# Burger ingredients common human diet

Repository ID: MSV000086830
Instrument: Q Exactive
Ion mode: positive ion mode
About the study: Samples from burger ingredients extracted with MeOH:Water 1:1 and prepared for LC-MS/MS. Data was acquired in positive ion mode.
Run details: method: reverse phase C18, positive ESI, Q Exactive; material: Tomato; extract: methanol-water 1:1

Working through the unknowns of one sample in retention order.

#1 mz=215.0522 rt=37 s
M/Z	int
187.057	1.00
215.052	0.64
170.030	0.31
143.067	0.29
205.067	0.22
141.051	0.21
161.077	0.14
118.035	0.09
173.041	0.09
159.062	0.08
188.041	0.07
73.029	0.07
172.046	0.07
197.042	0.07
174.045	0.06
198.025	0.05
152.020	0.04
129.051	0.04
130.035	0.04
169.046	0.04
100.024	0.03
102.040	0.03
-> Losses from the precursor: CO to 187.057, CH3NO to 170.030, C2H2O3 to 141.051. Low-mass fragments fit 73.029 C3H5O2+.

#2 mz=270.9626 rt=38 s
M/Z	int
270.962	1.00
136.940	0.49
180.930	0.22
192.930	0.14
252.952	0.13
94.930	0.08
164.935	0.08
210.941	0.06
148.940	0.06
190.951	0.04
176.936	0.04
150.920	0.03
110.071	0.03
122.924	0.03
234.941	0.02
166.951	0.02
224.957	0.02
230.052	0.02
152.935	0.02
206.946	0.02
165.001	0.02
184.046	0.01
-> Losses from the precursor: H2O to 252.952, C2H4O2 to 210.941, C6H8O6 to 94.930.

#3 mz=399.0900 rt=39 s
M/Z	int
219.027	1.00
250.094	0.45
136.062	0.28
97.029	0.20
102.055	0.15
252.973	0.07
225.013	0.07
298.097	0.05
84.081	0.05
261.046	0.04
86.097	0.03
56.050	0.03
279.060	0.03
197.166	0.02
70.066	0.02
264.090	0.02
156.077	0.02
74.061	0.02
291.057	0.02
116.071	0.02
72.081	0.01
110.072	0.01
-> Ranked ion formulas (unconfirmed): C13H15N6O9+ 0.44. Losses from the precursor: C6H12O6 to 219.027. Low-mass fragments fit 136.062 C5H6N5+, 102.055 C4H8NO2+, 97.029 C5H5O2+. Commonly read as 136.062 (protonated adenine), though other structures fit.

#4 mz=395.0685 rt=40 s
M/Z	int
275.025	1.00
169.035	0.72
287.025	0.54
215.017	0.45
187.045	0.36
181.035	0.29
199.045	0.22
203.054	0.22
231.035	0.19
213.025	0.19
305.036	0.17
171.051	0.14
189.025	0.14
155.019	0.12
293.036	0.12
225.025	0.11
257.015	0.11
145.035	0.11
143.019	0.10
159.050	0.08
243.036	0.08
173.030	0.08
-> Ranked ion formulas (unconfirmed): C11H15N4O12+ 0.77. Top candidate: [M+H]+ of C11H14N4O12. If C11H15N4O12+: fragment formulas: 305.036 C8H9N4O9+, 293.036 C7H9N4O9+, 287.025 C7H11O12+, 275.025 C6H11O12+, 257.015 C6H9O11+, 231.035 C5H11O10+, 225.025 C6H9O9+, 213.025 C5H9O9+, 199.045 C5H11O8+, 187.045 C4H11O8+, 181.035 C5H9O7+, 173.030 C3H9O8+, 171.051 C4H11O7+, 169.035 C4H9O7+, 155.019 C3H7O7+, 143.019 C2H7O7+.

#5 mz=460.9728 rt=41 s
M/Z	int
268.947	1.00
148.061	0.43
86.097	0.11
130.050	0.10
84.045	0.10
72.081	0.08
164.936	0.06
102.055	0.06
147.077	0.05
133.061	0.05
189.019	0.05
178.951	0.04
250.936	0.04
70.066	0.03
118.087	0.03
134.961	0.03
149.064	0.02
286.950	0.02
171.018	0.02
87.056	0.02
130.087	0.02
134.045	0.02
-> Low-mass fragments fit 148.061 C5H10NO4+, 147.077 C5H11N2O3+, 130.050 C5H8NO3+, 102.055 C4H8NO2+, 86.097 C5H12N+, 84.045 C4H6NO+, 72.081 C4H10N+.

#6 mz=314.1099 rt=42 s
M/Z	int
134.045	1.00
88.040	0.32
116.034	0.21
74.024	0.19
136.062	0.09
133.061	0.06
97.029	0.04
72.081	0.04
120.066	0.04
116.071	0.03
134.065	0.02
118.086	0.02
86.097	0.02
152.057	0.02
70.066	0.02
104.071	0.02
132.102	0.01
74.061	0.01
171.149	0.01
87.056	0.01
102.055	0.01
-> Low-mass fragments fit 136.062 C5H6N5+, 116.034 C4H6NO3+, 88.040 C3H6NO2+, 74.024 C2H4NO2+.

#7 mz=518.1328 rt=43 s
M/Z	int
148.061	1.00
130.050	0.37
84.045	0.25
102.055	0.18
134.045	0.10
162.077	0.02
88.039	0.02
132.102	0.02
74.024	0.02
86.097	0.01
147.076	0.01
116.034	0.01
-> Ranked ion formulas (unconfirmed): C21H28NO12S+ 0.23; C28H21N3NaO6+ 0.08. Low-mass fragments fit 148.061 C5H10NO4+, 130.050 C5H8NO3+, 102.055 C4H8NO2+, 84.045 C4H6NO+. Commonly read as 84.045 (glutamate or glutamine fragment), though other structures fit.

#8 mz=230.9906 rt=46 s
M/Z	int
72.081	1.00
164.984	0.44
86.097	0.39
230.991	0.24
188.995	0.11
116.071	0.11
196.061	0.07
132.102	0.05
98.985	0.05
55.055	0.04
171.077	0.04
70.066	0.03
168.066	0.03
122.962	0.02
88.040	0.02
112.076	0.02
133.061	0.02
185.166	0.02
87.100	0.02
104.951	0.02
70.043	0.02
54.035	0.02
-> Not annotated.

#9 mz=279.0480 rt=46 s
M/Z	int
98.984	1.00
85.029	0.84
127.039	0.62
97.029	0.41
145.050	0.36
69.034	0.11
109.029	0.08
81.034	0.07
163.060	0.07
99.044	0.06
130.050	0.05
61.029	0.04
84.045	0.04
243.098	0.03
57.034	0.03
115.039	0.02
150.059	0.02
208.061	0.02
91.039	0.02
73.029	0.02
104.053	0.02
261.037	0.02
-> [M+H]+ of C6H15O10P; best candidate, uncertain: O=P(O)(O)OC(O)C(O)C(O)C(O)C(O)CO. Class: Organic phosphoric acids and derivatives. Confidence 0.53.
Peak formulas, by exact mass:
- 61.029 C2H5O2+
- 69.034 C4H5O+
- 81.034 C5H5O+
- 85.029 C4H5O2+
- 97.029 C5H5O2+
- 98.984 H4O4P+
- 99.044 C5H7O2+
- 109.029 C6H5O2+
- 127.039 C6H7O3+
- 145.050 C6H9O4+
Possible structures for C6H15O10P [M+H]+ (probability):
- O=P(O)(O)OC(O)C(O)C(O)C(O)C(O)CO 0.53
- something else 0.47

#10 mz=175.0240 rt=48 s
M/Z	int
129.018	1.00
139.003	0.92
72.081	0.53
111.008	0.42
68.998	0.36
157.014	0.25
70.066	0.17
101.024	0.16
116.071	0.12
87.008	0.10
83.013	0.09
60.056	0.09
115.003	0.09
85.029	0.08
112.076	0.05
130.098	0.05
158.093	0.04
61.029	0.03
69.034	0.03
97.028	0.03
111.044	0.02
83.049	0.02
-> Losses from the precursor: H2O to 157.014, 2 H2O to 139.003, CH2O2 to 129.018, CH2O2 + H2O to 111.008. Low-mass fragments fit 157.014 C6H5O5+, 129.018 C5H5O4+, 115.003 C4H3O4+, 111.008 C5H3O3+, 101.024 C4H5O3+, 87.008 C3H3O3+, 85.029 C4H5O2+, 83.013 C4H3O2+.

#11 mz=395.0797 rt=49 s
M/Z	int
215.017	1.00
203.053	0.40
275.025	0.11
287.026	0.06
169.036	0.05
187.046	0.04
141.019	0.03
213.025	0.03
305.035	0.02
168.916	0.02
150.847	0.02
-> Losses from the precursor: C6H12O6 to 215.017.

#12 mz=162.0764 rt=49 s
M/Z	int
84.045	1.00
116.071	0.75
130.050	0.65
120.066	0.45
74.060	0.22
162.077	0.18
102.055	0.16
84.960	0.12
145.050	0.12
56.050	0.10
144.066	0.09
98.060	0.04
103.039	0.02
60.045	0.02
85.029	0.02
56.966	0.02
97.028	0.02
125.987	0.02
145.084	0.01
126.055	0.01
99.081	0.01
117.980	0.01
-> [M+H]+ of C6H11NO4, probably Glutamic acid gamma methyl ester, COC(=O)CCC(N)C(=O)O. Class: Carboxylic acids and derivatives. Confidence 0.83.
Peak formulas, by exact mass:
- 56.050 C3H6N+
- 74.060 C3H8NO+
- 84.045 C4H6NO+
- 98.060 C5H8NO+
- 102.055 C4H8NO2+
- 116.071 C5H10NO2+
- 120.066 C4H10NO3+
- 130.050 C5H8NO3+
- 144.066 C6H10NO3+
- 145.050 C6H9O4+
- 162.077 C6H12NO4+ (precursor)
Possible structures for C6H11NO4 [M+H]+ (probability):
- Glutamic acid gamma methyl ester, COC(=O)CCC(N)C(=O)O 0.83
- something else 0.17

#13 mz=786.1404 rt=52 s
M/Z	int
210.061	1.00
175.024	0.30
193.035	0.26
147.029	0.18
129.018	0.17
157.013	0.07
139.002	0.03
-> Low-mass fragments fit 157.013 C6H5O5+, 147.029 C5H7O5+, 129.018 C5H5O4+.

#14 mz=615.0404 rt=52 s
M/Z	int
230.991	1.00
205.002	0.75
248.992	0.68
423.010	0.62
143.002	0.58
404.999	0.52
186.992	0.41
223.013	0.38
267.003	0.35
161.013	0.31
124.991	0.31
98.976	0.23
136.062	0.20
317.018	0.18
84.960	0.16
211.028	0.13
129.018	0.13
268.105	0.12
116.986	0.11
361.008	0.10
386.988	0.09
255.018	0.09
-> Low-mass fragments fit 136.062 C5H6N5+, 129.018 C5H5O4+. Commonly read as 136.062 (protonated adenine), though other structures fit.

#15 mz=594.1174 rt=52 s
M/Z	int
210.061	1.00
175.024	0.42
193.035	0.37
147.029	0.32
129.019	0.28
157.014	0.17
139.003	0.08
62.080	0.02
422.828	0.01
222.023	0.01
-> Ranked ion formulas (unconfirmed): C18H28NO21+ 0.21; C29H25NO11P+ 0.12. Low-mass fragments fit 157.014 C6H5O5+, 147.029 C5H7O5+, 129.019 C5H5O4+.

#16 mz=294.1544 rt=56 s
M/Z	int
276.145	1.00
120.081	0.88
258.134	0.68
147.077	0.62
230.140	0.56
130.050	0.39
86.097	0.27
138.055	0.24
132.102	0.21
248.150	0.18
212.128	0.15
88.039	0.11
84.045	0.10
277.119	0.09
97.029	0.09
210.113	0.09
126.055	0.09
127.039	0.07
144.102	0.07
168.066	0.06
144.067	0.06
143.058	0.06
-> C12H24NO7+; most likely C12H23NO7 as [M+H]+. No structure assigned. Class: Carboxylic acids and derivatives. Confidence 0.90.
Peak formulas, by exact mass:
- 84.045 C4H6NO+
- 86.097 C5H12N+
- 88.039 C3H6NO2+
- 97.029 C5H5O2+
- 120.081 C8H10N+
- 126.055 C6H8NO2+
- 127.039 C6H7O3+
- 130.050 C5H8NO3+
- 132.102 C6H14NO2+
- 138.055 C7H8NO2+
- 144.067 C6H10NO3+
- 144.102 C7H14NO2+
- 210.113 C11H16NO3+
- 212.128 C11H18NO3+
- 230.140 C11H20NO4+
- 248.150 C11H22NO5+
- 258.134 C12H20NO5+
- 276.145 C12H22NO6+
Possible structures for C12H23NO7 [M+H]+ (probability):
- CC(C)CC(NC(C=O)C(O)C(O)C(O)CO)C(=O)O 0.07
- CC(C)CC(NCC(=O)C(O)C(O)C(O)CO)C(=O)O 0.06
- something else 0.87

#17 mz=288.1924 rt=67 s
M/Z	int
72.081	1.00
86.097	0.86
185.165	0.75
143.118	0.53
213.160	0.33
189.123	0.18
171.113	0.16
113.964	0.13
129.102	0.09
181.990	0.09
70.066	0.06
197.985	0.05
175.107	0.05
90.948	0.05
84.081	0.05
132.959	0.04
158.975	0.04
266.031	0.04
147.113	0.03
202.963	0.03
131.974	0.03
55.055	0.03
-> [M+H]+ of C13H25N3O4; a weak lead is Ile-Val-Gly, CCC(C)C(N)C(=O)NC(C(=O)NCC(=O)O)C(C)C or something close to it. Confidence 0.50.
Peak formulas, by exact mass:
- 70.066 C4H8N+
- 72.081 C4H10N+
- 84.081 C5H10N+
- 86.097 C5H12N+
- 129.102 C6H13N2O+
- 143.118 C7H15N2O+
- 171.113 C8H15N2O2+
- 175.107 C7H15N2O3+
- 185.165 C10H21N2O+
- 189.123 C8H17N2O3+
- 213.160 C11H21N2O2+
Possible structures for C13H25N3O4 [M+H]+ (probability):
- Ile-Val-Gly, CCC(C)C(N)C(=O)NC(C(=O)NCC(=O)O)C(C)C 0.43
- Val-Ile-Gly, CCC(C)C(NC(=O)C(N)C(C)C)C(=O)NCC(=O)O 0.04
- something else 0.53

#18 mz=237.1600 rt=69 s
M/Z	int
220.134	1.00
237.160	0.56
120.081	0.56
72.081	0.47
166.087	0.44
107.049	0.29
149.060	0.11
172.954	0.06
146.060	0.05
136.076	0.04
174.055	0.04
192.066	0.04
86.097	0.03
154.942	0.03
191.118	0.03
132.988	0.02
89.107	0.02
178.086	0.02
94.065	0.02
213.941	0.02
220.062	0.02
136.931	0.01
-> [M+H]+ of C13H20N2O2; best candidate, uncertain: N-(4-aminobutyl)-3-(4-hydroxyphenyl)propanimidic acid, NCCCCNC(=O)CCc1ccc(O)cc1. Confidence 0.62.
Peak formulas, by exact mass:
- 72.081 C4H10N+
- 107.049 C7H7O+
- 120.081 C8H10N+
- 149.060 C9H9O2+
- 166.087 C9H12NO2+
- 220.134 C13H18NO2+
- 237.160 C13H21N2O2+ (precursor)
Possible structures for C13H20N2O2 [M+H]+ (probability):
- N-(4-aminobutyl)-3-(4-hydroxyphenyl)propanimidic acid, NCCCCNC(=O)CCc1ccc(O)cc1 0.62
- N-(4-aminobutyl)-3-(2-hydroxyphenyl)propanamide, NCCCCNC(=O)CCc1ccccc1O 0.03
- something else 0.35

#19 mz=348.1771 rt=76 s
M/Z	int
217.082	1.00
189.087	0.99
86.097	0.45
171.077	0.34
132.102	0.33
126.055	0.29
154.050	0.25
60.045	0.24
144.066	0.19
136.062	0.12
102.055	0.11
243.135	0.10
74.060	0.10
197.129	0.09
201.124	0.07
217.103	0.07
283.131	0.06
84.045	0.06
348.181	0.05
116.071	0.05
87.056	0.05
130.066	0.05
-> [M+H]+ of C14H25N3O7; a weak lead is Ser-Glu-Ile, CCC(C)C(NC(=O)C(CCC(=O)O)NC(=O)C(N)CO)C(=O)O or something close to it. Class: Carboxylic acids and derivatives. Confidence 0.52.
Peak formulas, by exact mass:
- 60.045 C2H6NO+
- 74.060 C3H8NO+
- 84.045 C4H6NO+
- 86.097 C5H12N+
- 87.056 C3H7N2O+
- 102.055 C4H8NO2+
- 116.071 C5H10NO2+
- 126.055 C6H8NO2+
- 130.066 C9H8N+
- 132.102 C6H14NO2+
- 144.066 C6H10NO3+
- 154.050 C7H8NO3+
- 171.077 C7H11N2O3+
- 189.087 C7H13N2O4+
- 197.129 C10H17N2O2+
- 201.124 C9H17N2O3+
- 217.082 C8H13N2O5+
- 243.135 C11H19N2O4+
- 348.181 C14H26N3O7+ (precursor)
Possible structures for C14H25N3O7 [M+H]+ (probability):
- Ser-Glu-Leu, CC(C)CC(NC(=O)C(CCC(=O)O)NC(=O)C(N)CO)C(=O)O 0.24
- Ser-Glu-Ile, CCC(C)C(NC(=O)C(CCC(=O)O)NC(=O)C(N)CO)C(=O)O 0.07
- something else 0.69

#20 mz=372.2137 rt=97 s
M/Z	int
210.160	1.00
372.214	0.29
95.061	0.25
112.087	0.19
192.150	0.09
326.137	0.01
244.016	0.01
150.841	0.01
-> C17H30N3O6+; most likely C17H29N3O6 as [M+H]+. No structure assigned. Confidence 0.80.
Peak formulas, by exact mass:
- 95.061 C5H7N2+
- 112.087 C5H10N3+
- 192.150 C11H18N3+
- 210.160 C11H20N3O+
- 372.214 C17H30N3O6+ (precursor)
Possible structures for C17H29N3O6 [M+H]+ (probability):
- CCCCCC(=O)NCCc1cncn1C1OC(CO)C(O)C(O)C1O (in silico) 0.13
- something else 0.87

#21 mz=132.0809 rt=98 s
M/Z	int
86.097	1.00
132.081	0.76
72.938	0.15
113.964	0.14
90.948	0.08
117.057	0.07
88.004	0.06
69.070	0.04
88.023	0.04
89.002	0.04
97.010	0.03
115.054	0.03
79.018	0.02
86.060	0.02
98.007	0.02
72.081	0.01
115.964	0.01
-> Best ion formula, uncertain: C9H10N+. Much of the strong signal is not assigned to this ion.

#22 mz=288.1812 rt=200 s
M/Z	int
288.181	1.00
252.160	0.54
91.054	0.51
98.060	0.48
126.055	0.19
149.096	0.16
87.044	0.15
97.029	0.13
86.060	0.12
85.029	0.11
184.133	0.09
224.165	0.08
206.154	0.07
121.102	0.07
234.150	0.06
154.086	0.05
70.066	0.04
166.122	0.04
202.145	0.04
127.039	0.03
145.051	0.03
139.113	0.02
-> C14H26NO5+; most likely C14H25NO5 as [M+H]+. No structure assigned. Confidence 0.85.
Peak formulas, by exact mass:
- 70.066 C4H8N+
- 85.029 C4H5O2+
- 86.060 C4H8NO+
- 87.044 C4H7O2+
- 91.054 C7H7+
- 97.029 C5H5O2+
- 98.060 C5H8NO+
- 121.102 C9H13+
- 126.055 C6H8NO2+
- 127.039 C6H7O3+
- 139.113 C9H15O+
- 145.051 C6H9O4+
- 149.096 C10H13O+
- 154.086 C8H12NO2+
- 166.122 C10H16NO+
- 184.133 C10H18NO2+
- 202.145 C10H20NO3+
- 206.154 C13H20NO+
- 224.165 C13H22NO2+
- 234.150 C14H20NO2+
- 252.160 C14H22NO3+
- 288.181 C14H26NO5+ (precursor)
